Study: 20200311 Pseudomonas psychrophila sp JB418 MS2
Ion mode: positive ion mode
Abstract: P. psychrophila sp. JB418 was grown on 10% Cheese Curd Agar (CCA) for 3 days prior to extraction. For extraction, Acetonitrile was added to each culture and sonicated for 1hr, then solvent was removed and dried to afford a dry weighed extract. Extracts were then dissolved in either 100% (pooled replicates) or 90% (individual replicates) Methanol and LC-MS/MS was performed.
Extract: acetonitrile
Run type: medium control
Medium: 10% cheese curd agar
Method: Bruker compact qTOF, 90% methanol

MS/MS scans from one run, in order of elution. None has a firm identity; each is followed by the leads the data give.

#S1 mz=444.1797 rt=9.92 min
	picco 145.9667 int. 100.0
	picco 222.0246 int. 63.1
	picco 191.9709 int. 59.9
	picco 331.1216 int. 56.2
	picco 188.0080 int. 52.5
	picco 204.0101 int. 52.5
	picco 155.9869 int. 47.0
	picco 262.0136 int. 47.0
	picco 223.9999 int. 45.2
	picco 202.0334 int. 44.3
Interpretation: Ranked ion formulas (unconfirmed): C19H30N3O7S+ (score 0.09, explains 96%). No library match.

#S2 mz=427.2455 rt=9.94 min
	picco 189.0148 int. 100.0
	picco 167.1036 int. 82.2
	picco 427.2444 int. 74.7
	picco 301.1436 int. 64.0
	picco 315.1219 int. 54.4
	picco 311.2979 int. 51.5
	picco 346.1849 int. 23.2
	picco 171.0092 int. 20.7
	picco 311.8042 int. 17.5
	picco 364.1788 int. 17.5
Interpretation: Ion formula probably C24H36NaO5+.

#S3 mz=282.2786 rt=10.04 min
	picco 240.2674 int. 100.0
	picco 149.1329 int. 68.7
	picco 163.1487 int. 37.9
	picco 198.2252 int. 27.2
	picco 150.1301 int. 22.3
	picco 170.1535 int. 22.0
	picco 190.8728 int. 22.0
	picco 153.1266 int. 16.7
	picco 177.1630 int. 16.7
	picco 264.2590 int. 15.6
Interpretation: Ion formula C18H36NO+; adduct and structure open.

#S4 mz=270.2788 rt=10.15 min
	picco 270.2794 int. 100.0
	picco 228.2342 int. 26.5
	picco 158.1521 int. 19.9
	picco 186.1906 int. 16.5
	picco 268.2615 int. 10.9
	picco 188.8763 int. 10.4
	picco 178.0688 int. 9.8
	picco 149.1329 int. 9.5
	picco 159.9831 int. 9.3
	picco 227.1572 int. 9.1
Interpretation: Ion formula probably C17H36NO+.

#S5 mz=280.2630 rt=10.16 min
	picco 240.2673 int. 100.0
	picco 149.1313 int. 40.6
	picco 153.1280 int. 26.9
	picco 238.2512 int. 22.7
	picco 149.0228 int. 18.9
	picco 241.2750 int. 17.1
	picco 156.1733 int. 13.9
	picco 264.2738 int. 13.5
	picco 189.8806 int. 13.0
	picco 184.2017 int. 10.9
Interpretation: Ion formula probably C18H34NO+. Estimated probability 0.66.
Annotated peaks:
238.2512 = C16H32N+ (loss of C2H2O)
153.1280 = C10H17O+
149.1313 = C11H17+

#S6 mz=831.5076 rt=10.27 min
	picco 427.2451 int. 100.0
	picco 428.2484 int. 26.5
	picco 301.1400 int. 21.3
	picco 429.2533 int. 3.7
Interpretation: Ion formula probably C48H72NaO10+. A better scan would help confirm this. Estimated probability 0.88.
Annotated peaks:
301.1400 = C16H22NaO4+

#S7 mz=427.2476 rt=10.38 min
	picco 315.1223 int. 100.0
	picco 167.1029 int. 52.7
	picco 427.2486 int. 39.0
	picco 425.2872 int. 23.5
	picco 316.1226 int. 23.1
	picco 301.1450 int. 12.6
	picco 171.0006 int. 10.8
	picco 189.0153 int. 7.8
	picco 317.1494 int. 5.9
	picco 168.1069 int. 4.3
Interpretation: Ion formula probably C24H36NaO5+. A better scan would help confirm this. Estimated probability 0.73.
Annotated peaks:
427.2486 = C24H36NaO5+ (precursor)
315.1223 = C16H20NaO5+
301.1450 = C18H21O4+
189.0153 = C8H6NaO4+

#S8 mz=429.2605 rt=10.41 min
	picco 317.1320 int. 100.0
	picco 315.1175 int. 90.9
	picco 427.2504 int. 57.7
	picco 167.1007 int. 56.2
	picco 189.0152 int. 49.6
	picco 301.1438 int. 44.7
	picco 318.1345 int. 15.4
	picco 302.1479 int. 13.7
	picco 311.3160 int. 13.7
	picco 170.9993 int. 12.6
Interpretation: Ion formula probably C24H38NaO5+.

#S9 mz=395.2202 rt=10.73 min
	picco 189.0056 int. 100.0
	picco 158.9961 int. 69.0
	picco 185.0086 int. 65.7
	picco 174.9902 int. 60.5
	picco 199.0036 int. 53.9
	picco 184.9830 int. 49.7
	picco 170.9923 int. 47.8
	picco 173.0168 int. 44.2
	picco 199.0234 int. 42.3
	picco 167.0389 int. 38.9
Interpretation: Ranked ion formulas (unconfirmed): C17H35N2O6S+ (score 0.08, explains 90%). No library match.

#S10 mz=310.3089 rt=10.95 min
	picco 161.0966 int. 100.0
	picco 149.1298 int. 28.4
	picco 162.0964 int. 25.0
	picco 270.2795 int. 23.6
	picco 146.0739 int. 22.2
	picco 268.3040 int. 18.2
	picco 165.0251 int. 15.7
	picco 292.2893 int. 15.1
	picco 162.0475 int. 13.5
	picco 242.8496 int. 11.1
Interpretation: No confident formula. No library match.

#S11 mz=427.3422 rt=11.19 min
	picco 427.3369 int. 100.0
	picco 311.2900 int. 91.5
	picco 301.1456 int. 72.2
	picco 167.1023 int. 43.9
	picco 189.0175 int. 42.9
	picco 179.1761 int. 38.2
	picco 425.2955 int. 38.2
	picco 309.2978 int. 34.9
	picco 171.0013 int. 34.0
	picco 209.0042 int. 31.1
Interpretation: No confident formula. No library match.

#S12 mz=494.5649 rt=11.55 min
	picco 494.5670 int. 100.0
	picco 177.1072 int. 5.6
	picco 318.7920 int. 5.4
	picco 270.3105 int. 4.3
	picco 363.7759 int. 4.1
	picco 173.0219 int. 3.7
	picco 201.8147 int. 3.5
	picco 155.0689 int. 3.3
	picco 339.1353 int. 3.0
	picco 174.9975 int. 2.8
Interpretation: Ion formula probably C34H72N+.

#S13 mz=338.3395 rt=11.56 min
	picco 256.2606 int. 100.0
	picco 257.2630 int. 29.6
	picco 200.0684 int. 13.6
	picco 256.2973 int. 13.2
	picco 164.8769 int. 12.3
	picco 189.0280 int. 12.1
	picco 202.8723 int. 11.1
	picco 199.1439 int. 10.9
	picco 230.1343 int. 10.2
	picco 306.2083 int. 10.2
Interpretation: Ion formula probably C22H44NO+. A better scan would help confirm this. Much of the strong signal is not assigned to this ion.

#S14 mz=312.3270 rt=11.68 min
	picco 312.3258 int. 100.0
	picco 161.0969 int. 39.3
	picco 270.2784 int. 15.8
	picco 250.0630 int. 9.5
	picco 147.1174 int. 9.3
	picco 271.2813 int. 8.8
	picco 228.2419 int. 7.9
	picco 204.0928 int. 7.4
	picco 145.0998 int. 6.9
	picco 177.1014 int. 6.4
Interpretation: Ion formula probably C20H42NO+.

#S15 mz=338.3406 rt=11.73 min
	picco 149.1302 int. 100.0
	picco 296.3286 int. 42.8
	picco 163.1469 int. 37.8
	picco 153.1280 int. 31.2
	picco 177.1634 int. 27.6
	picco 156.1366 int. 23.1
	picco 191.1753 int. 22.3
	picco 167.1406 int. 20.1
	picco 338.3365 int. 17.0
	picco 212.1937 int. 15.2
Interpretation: Ion formula probably C22H44NO+. A better scan would help confirm this. Much of the strong signal is not assigned to this ion.

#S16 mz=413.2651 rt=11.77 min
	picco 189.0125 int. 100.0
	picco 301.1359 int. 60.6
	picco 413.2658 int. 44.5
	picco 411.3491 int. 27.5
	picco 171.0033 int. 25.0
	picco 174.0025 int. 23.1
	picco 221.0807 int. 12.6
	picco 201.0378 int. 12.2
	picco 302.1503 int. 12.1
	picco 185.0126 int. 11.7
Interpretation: Ion formula probably C24H38NaO4+.

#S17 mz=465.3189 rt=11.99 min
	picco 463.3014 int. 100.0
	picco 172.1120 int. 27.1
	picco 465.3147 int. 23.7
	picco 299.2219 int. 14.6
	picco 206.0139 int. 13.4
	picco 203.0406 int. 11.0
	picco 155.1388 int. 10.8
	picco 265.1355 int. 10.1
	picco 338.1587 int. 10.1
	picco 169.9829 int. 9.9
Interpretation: Fragments with one fitting formula: 172.1120 C12H14N+. No confident formula. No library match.

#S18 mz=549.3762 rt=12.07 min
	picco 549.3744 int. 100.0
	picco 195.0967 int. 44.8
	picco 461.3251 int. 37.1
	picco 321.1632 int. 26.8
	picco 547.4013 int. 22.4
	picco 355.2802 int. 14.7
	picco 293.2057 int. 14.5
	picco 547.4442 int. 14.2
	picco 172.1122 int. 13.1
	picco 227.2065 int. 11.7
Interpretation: Fragments with one fitting formula: 172.1122 C12H14N+. No confident formula. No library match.

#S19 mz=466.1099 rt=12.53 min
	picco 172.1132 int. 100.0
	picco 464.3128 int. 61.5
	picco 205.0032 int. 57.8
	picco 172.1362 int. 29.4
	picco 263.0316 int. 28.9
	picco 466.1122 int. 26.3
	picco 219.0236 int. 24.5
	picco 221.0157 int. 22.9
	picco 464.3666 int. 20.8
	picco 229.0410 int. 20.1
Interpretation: Precursor loses C8H13NO5 to 263.0316. Fragments with one fitting formula: 172.1132 C12H14N+. No confident formula. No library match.

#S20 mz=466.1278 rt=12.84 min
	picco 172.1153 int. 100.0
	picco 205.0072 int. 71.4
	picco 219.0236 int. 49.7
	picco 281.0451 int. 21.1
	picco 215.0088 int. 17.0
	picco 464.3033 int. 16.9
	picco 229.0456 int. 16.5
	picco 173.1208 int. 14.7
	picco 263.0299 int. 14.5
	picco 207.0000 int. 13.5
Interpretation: Ranked ion formulas (unconfirmed): C20H24N3O8S+ (score 0.24, explains 88%). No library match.

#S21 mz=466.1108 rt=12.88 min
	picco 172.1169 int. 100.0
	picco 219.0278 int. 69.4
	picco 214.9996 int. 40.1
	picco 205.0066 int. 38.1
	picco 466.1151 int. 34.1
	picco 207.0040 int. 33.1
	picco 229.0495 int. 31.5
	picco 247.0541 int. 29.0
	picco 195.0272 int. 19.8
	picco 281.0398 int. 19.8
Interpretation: No confident formula. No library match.

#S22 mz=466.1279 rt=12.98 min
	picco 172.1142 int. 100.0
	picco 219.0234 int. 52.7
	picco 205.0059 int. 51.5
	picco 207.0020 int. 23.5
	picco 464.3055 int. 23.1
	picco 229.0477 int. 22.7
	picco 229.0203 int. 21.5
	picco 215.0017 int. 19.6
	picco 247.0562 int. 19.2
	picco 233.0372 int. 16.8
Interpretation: Ranked ion formulas (unconfirmed): C20H24N3O8S+ (score 0.18, explains 87%). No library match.

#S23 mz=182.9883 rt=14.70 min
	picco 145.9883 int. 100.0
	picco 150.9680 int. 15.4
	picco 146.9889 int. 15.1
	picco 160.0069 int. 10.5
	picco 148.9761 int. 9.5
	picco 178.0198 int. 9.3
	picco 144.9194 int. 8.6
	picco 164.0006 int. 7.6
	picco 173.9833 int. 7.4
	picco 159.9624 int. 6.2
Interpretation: Ion formula probably C9H4NaOS+. Much of the strong signal is not assigned to this ion.

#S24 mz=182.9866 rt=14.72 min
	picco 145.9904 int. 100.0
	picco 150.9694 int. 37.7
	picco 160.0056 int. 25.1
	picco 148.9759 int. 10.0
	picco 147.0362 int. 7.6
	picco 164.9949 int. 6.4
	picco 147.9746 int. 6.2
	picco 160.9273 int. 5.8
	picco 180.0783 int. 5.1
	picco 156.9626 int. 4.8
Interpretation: Ion formula probably C9H4NaOS+. A better scan would help confirm this. Much of the strong signal is not assigned to this ion.

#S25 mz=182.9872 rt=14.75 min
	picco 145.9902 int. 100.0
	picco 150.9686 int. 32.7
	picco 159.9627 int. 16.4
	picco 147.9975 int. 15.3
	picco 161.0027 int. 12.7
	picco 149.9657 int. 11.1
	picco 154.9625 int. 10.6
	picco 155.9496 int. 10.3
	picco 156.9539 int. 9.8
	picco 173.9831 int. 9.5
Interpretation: Ion formula probably C9H4NaOS+. Much of the strong signal is not assigned to this ion.

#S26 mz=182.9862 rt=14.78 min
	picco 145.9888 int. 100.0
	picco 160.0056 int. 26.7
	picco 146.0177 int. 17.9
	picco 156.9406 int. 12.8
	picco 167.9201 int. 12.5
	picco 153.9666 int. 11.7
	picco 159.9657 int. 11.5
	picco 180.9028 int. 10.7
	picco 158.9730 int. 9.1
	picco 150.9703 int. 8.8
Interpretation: Ion formula probably C9H4NaOS+. A better scan would help confirm this. Much of the strong signal is not assigned to this ion.

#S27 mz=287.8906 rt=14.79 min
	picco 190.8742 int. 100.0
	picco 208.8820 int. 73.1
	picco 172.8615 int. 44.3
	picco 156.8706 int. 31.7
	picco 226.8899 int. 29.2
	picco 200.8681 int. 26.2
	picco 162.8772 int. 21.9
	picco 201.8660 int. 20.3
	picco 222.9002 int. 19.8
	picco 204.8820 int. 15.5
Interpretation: Likely inorganic or metal-containing ion. A better scan would help confirm this. Estimated probability 0.78.

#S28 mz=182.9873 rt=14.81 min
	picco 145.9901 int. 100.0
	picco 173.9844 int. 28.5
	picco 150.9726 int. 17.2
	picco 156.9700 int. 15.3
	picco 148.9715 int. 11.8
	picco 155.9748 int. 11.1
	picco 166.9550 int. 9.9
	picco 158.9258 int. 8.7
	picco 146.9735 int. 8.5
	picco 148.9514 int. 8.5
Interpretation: Ion formula probably C9H4NaOS+. Much of the strong signal is not assigned to this ion.

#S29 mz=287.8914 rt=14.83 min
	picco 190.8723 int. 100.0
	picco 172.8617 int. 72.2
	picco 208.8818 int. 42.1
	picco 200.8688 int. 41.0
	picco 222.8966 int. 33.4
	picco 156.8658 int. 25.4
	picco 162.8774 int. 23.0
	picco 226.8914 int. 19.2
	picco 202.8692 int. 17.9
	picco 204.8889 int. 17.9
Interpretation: Likely inorganic or metal-containing ion. Estimated probability 0.80.

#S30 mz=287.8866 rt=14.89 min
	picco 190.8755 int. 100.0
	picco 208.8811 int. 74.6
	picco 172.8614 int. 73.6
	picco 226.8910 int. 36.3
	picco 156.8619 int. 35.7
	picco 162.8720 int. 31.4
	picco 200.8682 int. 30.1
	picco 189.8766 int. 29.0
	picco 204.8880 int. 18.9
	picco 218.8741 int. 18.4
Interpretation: Ion formula probably C5H4BrN3NaOS2+. Much of the strong signal is not assigned to this ion.
